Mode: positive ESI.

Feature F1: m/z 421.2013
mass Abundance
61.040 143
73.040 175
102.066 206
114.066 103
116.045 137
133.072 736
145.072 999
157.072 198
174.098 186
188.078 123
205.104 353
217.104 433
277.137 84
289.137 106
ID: Formula candidates: C19H29N6O3S+ (100% of fragment height). Small ions: 114.066 C4H8N3O+, 102.066 C3H8N3O+, 73.040 C2H5N2O+. Eluted at 0.4 min.

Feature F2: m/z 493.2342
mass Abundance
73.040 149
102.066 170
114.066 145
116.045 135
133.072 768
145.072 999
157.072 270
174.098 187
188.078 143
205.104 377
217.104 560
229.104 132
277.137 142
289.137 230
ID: Small ions: 114.066 C4H8N3O+, 102.066 C3H8N3O+, 73.040 C2H5N2O+. Eluted at 0.4 min.

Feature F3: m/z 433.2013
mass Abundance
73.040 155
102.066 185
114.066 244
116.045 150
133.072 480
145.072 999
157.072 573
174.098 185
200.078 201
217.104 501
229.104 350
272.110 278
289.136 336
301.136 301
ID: The ion at 217.104 would be the monomer if this is a proton-bound dimer. Formula candidates: C20H29N6O3S+ (100% of fragment height). Small ions: 114.066 C4H8N3O+, 102.066 C3H8N3O+, 73.040 C2H5N2O+. Eluted at 0.5 min.

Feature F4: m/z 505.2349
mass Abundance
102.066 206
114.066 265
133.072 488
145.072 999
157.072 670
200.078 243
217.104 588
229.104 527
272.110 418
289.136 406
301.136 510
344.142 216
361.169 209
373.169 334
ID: Small ions: 114.066 C4H8N3O+, 102.066 C3H8N3O+. Eluted at 0.5 min.

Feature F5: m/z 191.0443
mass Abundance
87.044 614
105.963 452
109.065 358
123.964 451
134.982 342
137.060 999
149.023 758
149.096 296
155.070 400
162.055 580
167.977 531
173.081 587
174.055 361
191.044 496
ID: Precursor loses C4H8 to 134.982. Small ions: 87.044 C4H7O2+. Eluted at 0.6 min.

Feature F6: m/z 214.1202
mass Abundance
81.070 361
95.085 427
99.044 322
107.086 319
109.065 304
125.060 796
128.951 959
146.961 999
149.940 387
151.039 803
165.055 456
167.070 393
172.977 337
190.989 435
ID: Small ions: 125.060 C7H9O2+, 109.065 C7H9O+, 107.086 C8H11+, 99.044 C5H7O2+, 95.085 C7H11+, 81.070 C6H9+. Eluted at 0.6 min.

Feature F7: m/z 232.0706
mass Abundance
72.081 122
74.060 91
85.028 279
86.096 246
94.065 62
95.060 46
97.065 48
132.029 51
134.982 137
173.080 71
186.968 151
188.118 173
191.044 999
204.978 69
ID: Small ions: 94.065 C6H8N+, 85.028 C4H5O2+, 74.060 C3H8NO+. Eluted at 0.6 min.

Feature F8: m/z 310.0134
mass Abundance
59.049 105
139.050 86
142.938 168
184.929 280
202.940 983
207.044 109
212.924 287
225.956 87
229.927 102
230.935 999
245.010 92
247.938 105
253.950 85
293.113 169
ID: Small ions: 59.049 C3H7O+. Eluted at 0.7 min.

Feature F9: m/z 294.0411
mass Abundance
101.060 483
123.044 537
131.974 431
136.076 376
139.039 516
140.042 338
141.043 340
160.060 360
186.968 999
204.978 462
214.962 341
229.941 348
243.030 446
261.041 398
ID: Small ions: 139.039 C7H7O3+, 123.044 C7H7O2+. Eluted at 0.7 min.

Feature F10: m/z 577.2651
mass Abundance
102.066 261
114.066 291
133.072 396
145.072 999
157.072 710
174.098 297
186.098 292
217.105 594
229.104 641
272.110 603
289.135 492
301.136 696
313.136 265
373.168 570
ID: Small ions: 114.066 C4H8N3O+, 102.066 C3H8N3O+. Eluted at 0.8 min.

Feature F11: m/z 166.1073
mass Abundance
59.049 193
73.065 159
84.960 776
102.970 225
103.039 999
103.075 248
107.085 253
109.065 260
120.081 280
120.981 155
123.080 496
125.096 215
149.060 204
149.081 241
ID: Ion formula probably C6H16NO4+. Much of the strong signal is not assigned to this ion. Eluted at 0.8 min.

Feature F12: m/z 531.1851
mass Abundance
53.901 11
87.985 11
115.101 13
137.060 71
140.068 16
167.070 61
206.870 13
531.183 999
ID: C25H32NaO11+; most likely C25H32O11 as [M+Na]+. No structure assigned. This ion alone may not settle the call. Confidence 0.78. Eluted at 1.9 min.
Annotated peaks: 137.060 = C8H9O2+; 167.070 = C9H11O3+; 531.183 = C25H32NaO11+ precursor

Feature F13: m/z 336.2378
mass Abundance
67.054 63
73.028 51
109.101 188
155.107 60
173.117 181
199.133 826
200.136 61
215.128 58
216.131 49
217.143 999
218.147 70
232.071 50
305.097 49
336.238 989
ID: Ion formula probably C16H34NO6+. Confidence 0.59. Eluted at 3.0 min.
Annotated peaks: 67.054 = C5H7+; 73.028 = C3H5O2+; 109.101 = C8H13+; 155.107 = C9H15O2+; 173.117 = C9H17O3+; 217.143 = C11H21O4+; 336.238 = C16H34NO6+ precursor

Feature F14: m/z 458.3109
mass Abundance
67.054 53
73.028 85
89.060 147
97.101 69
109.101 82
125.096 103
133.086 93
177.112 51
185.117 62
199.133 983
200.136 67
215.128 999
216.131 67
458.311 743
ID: Formula candidates: C24H44NO7+ (89% of fragment height). Assuming C24H44NO7+: peaks explained: 215.128 C11H19O4+, 199.133 C11H19O3+, 185.117 C10H17O3+, 125.096 C8H13O+, 109.101 C8H13+, 97.101 C7H13+, 73.028 C3H5O2+, 67.054 C5H7+. Eluted at 4.4 min.

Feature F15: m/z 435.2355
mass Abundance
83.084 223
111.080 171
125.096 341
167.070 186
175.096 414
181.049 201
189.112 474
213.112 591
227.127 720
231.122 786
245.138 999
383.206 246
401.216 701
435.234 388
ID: Ion formula probably C22H36NaO7+. This ion alone may not settle the call. Confidence 0.53. Eluted at 4.5 min.
Annotated peaks: 111.080 = C7H11O+; 125.096 = C8H13O+; 167.070 = C9H11O3+; 175.096 = C8H15O4+; 181.049 = C9H9O4+; 189.112 = C9H17O4+; 213.112 = C11H17O4+; 227.127 = C12H19O4+; 231.122 = C11H19O5+; 245.138 = C12H21O5+; 383.206 = C20H31O7+ (C2H5Na lost); 435.234 = C22H36NaO7+ precursor

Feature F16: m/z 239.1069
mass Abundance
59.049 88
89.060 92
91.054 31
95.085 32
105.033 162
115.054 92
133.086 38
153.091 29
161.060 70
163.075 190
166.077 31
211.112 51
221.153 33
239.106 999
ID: Ion formula probably C16H15O2+. Confidence 0.81. Eluted at 5.0 min.
Annotated peaks: 59.049 = C3H7O+; 91.054 = C7H7+; 105.033 = C7H5O+; 115.054 = C9H7+; 161.060 = C10H9O2+ (C6H6 lost); 163.075 = C10H11O2+ (C6H4 lost); 166.077 = C13H10+•; 211.112 = C15H15O+ (CO lost); 239.106 = C16H15O2+ precursor

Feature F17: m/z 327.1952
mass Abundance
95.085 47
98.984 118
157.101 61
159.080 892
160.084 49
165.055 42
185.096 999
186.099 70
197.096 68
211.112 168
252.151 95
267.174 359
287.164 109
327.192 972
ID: Formula candidates: C21H27O3+ (85% of fragment height). Assuming C21H27O3+: fragment formulas: 287.164 C18H23O3+, 267.174 C19H23O+, 211.112 C15H15O+, 197.096 C14H13O+, 185.096 C13H13O+, 165.055 C9H9O3+, 159.080 C11H11O+, 157.101 C12H13+, 95.085 C7H11+. Precursor loses C2H4O2 to 267.174. Eluted at 5.6 min.

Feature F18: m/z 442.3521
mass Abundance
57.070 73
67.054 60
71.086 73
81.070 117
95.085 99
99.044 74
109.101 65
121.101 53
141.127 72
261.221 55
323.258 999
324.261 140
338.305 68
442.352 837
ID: Formula candidates: C25H48NO5+ (90% of fragment height). Assuming C25H48NO5+: peaks explained: 338.305 C21H40NO2+, 323.258 C20H35O3+, 141.127 C9H17O+, 121.101 C9H13+, 109.101 C8H13+, 99.044 C5H7O2+, 95.085 C7H11+, 81.070 C6H9+, 71.086 C5H11+, 67.054 C5H7+, 57.070 C4H9+. Eluted at 5.8 min.

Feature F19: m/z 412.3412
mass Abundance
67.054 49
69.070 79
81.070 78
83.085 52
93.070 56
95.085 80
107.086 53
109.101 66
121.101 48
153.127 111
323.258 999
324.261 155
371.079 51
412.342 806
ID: Ion formula probably C24H46NO4+. Confidence 0.66. Eluted at 6.0 min.
Annotated peaks: 67.054 = C5H7+; 69.070 = C5H9+; 81.070 = C6H9+; 83.085 = C6H11+; 93.070 = C7H9+; 95.085 = C7H11+; 107.086 = C8H11+; 109.101 = C8H13+; 121.101 = C9H13+; 153.127 = C10H17O+; 323.258 = C20H35O3+ (C4H11NO lost); 412.342 = C24H46NO4+ precursor

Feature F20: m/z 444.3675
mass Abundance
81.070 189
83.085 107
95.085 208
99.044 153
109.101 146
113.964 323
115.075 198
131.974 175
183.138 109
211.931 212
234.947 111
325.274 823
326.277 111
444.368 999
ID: Small ions: 115.075 C6H11O2+, 109.101 C8H13+, 99.044 C5H7O2+, 95.085 C7H11+, 83.085 C6H11+, 81.070 C6H9+. Eluted at 6.1 min.

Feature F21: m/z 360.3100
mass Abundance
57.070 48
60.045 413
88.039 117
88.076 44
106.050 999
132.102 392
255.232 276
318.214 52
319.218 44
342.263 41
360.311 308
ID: Formula candidates: C20H42NO4+ (86% of fragment height). Assuming C20H42NO4+: assigned ions: 255.232 C16H31O2+, 57.070 C4H9+. Eluted at 6.1 min.

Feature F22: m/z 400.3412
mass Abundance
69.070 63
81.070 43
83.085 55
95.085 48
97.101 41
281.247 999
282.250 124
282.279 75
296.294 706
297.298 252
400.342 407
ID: Ion formula probably C23H46NO4+. Confidence 0.51. Eluted at 6.3 min.
Annotated peaks: 69.070 = C5H9+; 81.070 = C6H9+; 83.085 = C6H11+; 95.085 = C7H11+; 97.101 = C7H13+; 281.247 = C18H33O2+; 282.279 = C18H36NO+; 296.294 = C19H38NO+; 400.342 = C23H46NO4+ precursor

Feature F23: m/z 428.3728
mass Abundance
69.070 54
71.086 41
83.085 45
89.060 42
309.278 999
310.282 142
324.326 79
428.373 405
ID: Tentatively CCCCCCCCC=CCCCCCCCC(=O)OCC[N+](C)(CCO)CCO or a related isomer (C25H50NO4, [M]+). Confidence 0.55. Eluted at 7.0 min.
Annotated peaks: 69.070 = C5H9+; 71.086 = C5H11+; 83.085 = C6H11+; 309.278 = C20H37O2+; 324.326 = C21H42NO+; 428.373 = C25H50NO4+ precursor
Structure candidates for C25H50NO4 [M]+, most likely first: CCCCCCCCC=CCCCCCCCC(=O)OCC[N+](C)(CCO)CCO: 55%; something else: 45%

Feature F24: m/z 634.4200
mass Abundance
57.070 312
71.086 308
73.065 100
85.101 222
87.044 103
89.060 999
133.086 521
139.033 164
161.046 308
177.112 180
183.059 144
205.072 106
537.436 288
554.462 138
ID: C29H64NO11S+; most likely C29H60O11S as [M+NH4]+. No structure assigned. Confidence 0.81. Eluted at 8.3 min.
Annotated peaks: 57.070 = C4H9+; 71.086 = C5H11+; 73.065 = C4H9O+; 85.101 = C6H13+; 87.044 = C4H7O2+; 89.060 = C4H9O2+; 133.086 = C6H13O3+; 177.112 = C8H17O4+; 537.436 = C29H61O8+ (H3NO3S lost)
Structure candidates for C29H60O11S [M+NH4]+, most likely first: CCCCCCCCCCCCCCCOCCOCCOCCOCCOCCOCCOCCOS(=O)(=O)O (in silico): 15%; something else: 85%

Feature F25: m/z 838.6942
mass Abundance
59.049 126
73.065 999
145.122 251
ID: Small ions: 145.122 C8H17O2+, 73.065 C4H9O+, 59.049 C3H7O+. Eluted at 9.7 min.

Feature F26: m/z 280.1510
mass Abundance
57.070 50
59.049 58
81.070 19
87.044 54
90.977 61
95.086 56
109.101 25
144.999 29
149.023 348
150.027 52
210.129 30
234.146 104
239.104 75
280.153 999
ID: Precursor loses CH2O2 to 234.146. Small ions: 109.101 C8H13+, 95.086 C7H11+, 87.044 C4H7O2+, 81.070 C6H9+, 59.049 C3H7O+, 57.070 C4H9+. Eluted at 11.9 min.

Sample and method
Source given for the study: built environment
Acquired on: Q Exactive
Preparation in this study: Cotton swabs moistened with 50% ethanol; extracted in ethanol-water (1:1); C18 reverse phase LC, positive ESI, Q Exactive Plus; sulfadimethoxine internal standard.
Surface location: Recycle Container Case
Method: C18 positive ESI Q Exactive Plus
Material: wood surface swab
Setting: teaching building
Extract: 50% ethanol
Dataset: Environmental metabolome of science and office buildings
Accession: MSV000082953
